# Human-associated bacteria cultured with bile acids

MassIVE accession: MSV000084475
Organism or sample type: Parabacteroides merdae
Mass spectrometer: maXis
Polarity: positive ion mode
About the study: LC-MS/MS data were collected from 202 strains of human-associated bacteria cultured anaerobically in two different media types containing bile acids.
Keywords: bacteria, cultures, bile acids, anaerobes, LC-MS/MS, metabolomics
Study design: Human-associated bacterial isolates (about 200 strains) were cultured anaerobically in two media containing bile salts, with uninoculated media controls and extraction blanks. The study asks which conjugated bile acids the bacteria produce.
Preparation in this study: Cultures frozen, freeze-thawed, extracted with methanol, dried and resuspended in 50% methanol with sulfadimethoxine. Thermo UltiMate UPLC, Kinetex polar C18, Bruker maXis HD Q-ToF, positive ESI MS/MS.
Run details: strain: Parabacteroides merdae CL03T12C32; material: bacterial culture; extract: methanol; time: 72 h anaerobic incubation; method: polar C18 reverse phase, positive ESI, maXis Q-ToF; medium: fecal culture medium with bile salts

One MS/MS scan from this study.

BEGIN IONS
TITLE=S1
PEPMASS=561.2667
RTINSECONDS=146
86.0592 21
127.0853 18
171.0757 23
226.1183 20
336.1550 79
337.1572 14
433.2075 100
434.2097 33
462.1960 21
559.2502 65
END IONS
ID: Small ions: 171.0757 C7H11N2O3+.
